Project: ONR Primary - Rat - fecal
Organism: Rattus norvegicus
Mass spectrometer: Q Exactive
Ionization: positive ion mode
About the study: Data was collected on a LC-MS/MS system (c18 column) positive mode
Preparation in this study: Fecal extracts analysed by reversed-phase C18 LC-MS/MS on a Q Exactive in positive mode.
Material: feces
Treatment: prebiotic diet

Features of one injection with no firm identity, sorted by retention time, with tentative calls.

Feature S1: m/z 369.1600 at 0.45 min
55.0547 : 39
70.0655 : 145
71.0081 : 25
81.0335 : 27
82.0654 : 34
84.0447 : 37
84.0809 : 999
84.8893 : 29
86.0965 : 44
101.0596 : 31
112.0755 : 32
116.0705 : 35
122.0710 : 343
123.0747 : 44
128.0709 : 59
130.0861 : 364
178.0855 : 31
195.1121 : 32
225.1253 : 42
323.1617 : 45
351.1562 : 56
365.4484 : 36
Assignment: Fragments with one fitting formula: 128.0709 C6H10NO2+, 122.0710 C6H8N3+, 84.0809 C5H10N+, 70.0655 C4H8N+. Commonly read as 84.0809 (lysine or pipecolate immonium), though other structures fit. No formula scored well. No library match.

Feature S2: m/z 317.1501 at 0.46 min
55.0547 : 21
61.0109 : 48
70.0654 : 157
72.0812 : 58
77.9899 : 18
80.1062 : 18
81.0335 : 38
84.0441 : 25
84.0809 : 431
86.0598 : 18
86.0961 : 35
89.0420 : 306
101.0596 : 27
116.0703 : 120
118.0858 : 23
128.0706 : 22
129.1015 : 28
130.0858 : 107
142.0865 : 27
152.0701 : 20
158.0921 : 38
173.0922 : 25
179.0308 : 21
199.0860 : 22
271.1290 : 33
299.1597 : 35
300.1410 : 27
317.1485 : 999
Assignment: Fragments with one fitting formula: 173.0922 C7H13N2O3+, 158.0921 C6H12N3O2+, 142.0865 C7H12NO2+, 116.0703 C5H10NO2+, 86.0961 C5H12N+, 84.0809 C5H10N+, 72.0812 C4H10N+, 70.0654 C4H8N+. Commonly read as 84.0809 (lysine or pipecolate immonium), 70.0654 (proline immonium), though other structures fit. No formula scored well. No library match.

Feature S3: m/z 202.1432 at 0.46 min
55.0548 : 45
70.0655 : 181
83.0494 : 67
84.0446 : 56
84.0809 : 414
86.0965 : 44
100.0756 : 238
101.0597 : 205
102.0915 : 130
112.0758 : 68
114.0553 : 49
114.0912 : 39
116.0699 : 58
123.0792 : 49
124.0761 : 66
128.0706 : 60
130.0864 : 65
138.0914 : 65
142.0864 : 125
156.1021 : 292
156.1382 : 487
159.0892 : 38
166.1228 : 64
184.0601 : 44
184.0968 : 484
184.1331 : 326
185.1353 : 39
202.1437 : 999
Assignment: Losses from the precursor: H2O to 184.1331, 2 H2O to 166.1228, CH2O2 to 156.1382, C2H6O to 156.1021. Main product ions: 184.1331 C10H18NO2+, 156.1382 C9H18NO+, 156.1021 C8H14NO2+, 84.0809 C5H10N+. Ion C10H20NO3+, likely [M+H]+ of C10H19NO3; structure open. Confidence 0.78.
Possible structures for C10H19NO3 [M+H]+ (probability): 10% CC(=O)CC(C)NC(C(=O)O)C(C)C; 90% not listed

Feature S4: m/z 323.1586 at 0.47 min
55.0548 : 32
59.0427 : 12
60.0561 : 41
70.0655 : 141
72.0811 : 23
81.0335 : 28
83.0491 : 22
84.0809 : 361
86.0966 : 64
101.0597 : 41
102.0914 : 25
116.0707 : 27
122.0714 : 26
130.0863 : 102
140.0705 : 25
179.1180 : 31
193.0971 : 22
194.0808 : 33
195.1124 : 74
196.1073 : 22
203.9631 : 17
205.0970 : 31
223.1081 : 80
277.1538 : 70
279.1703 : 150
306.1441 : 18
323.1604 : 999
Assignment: Losses from the precursor: CO2 to 279.1703, CH2O2 to 277.1538. Peaks explained: 279.1703 C15H23N2O3+, 84.0809 C5H10N+. Ion formula C16H23N2O5+; adduct and structure open. Confidence 0.91.
Possible structures for C16H24N2O6 [M+H-H2O]+ (probability): 30% Miridesap, O=C(O)C1CCCN1C(=O)CCCCC(=O)N1CCCC1C(=O)O; 70% not listed

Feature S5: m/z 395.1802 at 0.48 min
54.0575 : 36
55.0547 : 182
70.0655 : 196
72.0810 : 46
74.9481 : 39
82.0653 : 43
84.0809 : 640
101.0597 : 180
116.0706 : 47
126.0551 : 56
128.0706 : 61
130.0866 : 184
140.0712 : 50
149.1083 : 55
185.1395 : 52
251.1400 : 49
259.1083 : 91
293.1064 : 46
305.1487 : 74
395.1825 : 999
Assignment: Fragments with one fitting formula: 140.0712 C7H10NO2+, 130.0866 C6H12NO2+, 126.0551 C6H8NO2+, 116.0706 C5H10NO2+, 84.0809 C5H10N+, 72.0810 C4H10N+, 70.0655 C4H8N+, 55.0547 C4H7+. Commonly read as 84.0809 (lysine or pipecolate immonium), 70.0655 (proline immonium), though other structures fit. Formula candidates: C19H27N2O7+ (score 0.48, explains 89%). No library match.

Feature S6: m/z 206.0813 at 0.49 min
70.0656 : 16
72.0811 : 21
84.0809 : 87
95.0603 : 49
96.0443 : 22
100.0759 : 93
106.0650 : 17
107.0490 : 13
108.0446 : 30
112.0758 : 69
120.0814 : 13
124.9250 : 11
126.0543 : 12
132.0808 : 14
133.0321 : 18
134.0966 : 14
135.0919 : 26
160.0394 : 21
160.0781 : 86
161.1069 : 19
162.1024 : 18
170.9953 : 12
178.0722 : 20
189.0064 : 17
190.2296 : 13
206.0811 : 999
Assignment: Losses from the precursor: C2H6O to 160.0394, C2H2O3 to 132.0808, C3H2O3 to 120.0814. Fragments with one fitting formula: 134.0966 C9H12N+, 132.0808 C9H10N+, 108.0446 C6H6NO+, 106.0650 C7H8N+, 100.0759 C5H10NO+, 95.0603 C5H7N2+, 84.0809 C5H10N+, 70.0656 C4H8N+. Commonly read as 84.0809 (lysine or pipecolate immonium), 70.0656 (proline immonium), though other structures fit. No formula scored well. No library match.

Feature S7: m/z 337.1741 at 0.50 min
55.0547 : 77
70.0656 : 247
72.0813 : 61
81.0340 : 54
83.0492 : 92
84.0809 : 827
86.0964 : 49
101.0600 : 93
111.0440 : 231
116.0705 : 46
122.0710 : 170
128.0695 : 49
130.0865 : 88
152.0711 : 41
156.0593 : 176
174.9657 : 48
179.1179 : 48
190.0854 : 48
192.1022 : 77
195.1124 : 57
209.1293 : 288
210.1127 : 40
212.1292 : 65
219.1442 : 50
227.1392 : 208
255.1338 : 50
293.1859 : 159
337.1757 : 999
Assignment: Losses from the precursor: CO2 to 293.1859. Fragments with one fitting formula: 130.0865 C6H12NO2+, 122.0710 C6H8N3+, 101.0600 C5H9O2+, 84.0809 C5H10N+, 81.0340 C5H5O+, 72.0813 C4H10N+, 70.0656 C4H8N+, 55.0547 C4H7+. Commonly read as 84.0809 (lysine or pipecolate immonium), 70.0656 (proline immonium), though other structures fit. Formula candidates: C17H25N2O5+ (score 0.08, explains 85%). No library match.

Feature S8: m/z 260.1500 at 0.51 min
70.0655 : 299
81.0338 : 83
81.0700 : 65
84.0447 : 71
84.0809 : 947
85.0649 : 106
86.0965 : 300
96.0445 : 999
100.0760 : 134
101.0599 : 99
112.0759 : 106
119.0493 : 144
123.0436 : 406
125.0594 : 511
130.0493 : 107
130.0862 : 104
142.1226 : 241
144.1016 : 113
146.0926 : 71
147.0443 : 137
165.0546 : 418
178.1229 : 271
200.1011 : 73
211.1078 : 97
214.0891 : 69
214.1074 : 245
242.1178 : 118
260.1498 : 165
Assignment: Assigned ions: 165.0546 C9H9O3+, 125.0594 C7H9O2+, 123.0436 C7H7O2+, 96.0445 C5H6NO+, 86.0965 C5H12N+, 84.0809 C5H10N+. Best ion formula, uncertain: C12H22NO5+. Confidence 0.72.

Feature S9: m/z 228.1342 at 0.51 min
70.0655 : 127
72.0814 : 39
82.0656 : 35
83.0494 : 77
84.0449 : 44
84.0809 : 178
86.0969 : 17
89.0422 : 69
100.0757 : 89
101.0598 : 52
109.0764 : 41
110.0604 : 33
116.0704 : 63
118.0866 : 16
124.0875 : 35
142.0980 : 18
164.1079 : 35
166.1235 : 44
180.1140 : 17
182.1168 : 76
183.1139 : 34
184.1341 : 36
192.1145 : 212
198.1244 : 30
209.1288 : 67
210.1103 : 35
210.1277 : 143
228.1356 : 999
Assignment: Losses from the precursor: CH2O to 198.1244, 2 H2O to 192.1145, CH3NO to 183.1139. Ion formula C10H18N3O3+; adduct and structure open. Another ion of the same compound would help confirm this. Confidence 0.93.

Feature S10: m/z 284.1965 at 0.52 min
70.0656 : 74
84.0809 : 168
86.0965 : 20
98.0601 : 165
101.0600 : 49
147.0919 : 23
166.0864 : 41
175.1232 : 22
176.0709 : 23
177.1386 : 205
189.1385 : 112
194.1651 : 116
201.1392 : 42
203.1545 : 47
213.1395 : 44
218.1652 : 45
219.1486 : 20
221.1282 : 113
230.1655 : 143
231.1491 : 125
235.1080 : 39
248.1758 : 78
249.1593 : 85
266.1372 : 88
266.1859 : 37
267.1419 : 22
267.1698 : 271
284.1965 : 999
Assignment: Losses from the precursor: NH3 to 267.1698, H2O + NH3 to 249.1593, 2 H2O to 248.1758, 3 H2O to 230.1655. Best ion formula, uncertain: C14H26N3O3+. This scan alone may not settle the call. Confidence 0.74.

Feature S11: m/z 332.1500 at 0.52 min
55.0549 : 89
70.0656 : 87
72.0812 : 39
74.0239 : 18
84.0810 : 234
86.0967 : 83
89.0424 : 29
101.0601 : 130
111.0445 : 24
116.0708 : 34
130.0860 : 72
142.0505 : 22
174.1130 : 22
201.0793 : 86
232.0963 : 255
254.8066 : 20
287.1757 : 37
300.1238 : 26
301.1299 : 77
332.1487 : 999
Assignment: Losses from the precursor: CH4O to 300.1238. Fragments: 232.0963 C13H14NO3+, 101.0601 C5H9O2+, 86.0967 C5H12N+, 84.0810 C5H10N+, 70.0656 C4H8N+, 55.0549 C4H7+. Best ion formula, uncertain: C18H22NO5+. Confidence 0.72.

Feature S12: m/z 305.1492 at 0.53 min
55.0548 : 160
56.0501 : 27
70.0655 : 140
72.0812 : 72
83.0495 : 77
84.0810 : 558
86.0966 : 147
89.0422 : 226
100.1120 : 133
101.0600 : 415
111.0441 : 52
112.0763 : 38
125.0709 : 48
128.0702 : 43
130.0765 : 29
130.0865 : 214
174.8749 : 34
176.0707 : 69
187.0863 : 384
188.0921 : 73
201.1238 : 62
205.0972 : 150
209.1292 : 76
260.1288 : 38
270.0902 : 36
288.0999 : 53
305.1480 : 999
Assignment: Best ion formula, uncertain: C16H21N2O4+. Another ion of the same compound would help confirm this. Confidence 0.88.

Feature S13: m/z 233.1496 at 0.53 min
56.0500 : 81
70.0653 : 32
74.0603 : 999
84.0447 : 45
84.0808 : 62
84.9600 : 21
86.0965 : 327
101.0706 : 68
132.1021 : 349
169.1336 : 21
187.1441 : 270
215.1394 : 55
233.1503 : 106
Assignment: Losses from the precursor: CH2O2 to 187.1441. Assigned ions: 187.1441 C9H19N2O2+, 132.1021 C6H14NO2+, 86.0965 C5H12N+, 74.0603 C3H8NO+. Ion C10H21N2O4+, likely [M+H]+ of C10H20N2O4; structure open. Confidence 0.98.
Possible structures for C10H20N2O4 [M+H]+ (probability): 30% Threonylleucine, CC(C)CC(NC(=O)C(N)C(C)O)C(=O)O; 10% Thr-Ile, CCC(C)C(NC(=O)C(N)C(C)O)C(=O)O; 60% not listed

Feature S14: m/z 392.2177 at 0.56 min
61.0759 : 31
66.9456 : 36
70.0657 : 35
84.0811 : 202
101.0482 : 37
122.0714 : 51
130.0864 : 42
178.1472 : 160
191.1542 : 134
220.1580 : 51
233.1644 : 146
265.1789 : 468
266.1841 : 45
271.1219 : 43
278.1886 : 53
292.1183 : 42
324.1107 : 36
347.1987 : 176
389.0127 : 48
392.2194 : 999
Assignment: Fragments with one fitting formula: 130.0864 C6H12NO2+, 84.0811 C5H10N+, 70.0657 C4H8N+, 61.0759 C2H9N2+. Commonly read as 84.0811 (lysine or pipecolate immonium), though other structures fit. Formula candidates: C20H30N3O5+ (score 0.42, explains 85%). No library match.

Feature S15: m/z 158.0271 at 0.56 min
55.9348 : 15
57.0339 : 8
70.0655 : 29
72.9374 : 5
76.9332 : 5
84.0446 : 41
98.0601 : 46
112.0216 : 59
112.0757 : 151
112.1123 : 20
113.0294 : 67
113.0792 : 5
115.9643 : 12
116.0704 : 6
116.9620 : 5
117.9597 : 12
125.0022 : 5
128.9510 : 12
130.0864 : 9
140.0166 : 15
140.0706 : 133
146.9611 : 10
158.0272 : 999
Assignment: Losses from the precursor: CH2O2 to 112.0216. Fragments with one fitting formula: 84.0446 C4H6NO+, 70.0655 C4H8N+. Commonly read as 84.0446 (glutamate or glutamine fragment), 70.0655 (proline immonium), though other structures fit. No formula scored well. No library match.

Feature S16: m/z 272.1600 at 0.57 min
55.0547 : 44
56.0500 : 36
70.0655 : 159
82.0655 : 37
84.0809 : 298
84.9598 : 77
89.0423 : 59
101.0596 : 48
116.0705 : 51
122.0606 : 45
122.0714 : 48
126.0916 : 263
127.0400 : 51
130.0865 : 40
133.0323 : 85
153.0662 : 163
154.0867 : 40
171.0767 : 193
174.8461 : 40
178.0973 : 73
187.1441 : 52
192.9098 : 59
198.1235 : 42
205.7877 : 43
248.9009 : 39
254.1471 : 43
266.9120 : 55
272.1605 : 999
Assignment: Fragment formulas: 178.0973 C9H12N3O+, 171.0767 C7H11N2O3+, 153.0662 C7H9N2O2+, 126.0916 C7H12NO+, 84.0809 C5H10N+, 70.0655 C4H8N+. Best ion formula, uncertain: C12H22N3O4+. Confidence 0.50.

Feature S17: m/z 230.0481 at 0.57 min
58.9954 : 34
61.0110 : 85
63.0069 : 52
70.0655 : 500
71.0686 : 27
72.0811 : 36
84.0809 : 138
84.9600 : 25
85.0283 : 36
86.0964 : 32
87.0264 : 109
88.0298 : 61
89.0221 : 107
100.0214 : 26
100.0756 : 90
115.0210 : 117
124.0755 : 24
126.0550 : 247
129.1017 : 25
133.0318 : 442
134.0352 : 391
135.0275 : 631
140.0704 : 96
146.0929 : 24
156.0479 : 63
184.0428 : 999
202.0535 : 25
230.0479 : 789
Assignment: Losses from the precursor: CH2O2 to 184.0428. Main product ions: 184.0428 C8H10NO2S+, 70.0655 C4H8N+. Best ion formula, uncertain: C9H12NO4S+. Confidence 0.77.

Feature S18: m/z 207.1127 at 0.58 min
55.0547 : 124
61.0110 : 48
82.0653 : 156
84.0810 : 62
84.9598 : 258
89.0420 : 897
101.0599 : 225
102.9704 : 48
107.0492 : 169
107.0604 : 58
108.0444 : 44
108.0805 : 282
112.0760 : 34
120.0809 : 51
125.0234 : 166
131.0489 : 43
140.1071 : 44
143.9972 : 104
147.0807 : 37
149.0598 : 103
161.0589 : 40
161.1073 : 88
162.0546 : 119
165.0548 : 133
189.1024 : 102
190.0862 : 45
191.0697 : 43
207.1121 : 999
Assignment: Losses from the precursor: H2O to 189.1024, C2H7N to 162.0546. Best ion formula, uncertain: C11H15N2O2+. This spectrum alone may not be enough to confirm it.

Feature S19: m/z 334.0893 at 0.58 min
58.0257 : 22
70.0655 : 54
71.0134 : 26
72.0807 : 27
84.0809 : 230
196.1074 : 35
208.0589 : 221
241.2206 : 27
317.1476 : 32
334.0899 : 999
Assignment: Fragments with one fitting formula: 84.0809 C5H10N+, 72.0807 C4H10N+, 71.0134 C3H3O2+, 70.0655 C4H8N+. Commonly read as 84.0809 (lysine or pipecolate immonium), 70.0655 (proline immonium), though other structures fit. Formula candidates: C14H17NNaO7+ (score 0.48, explains 78%). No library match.
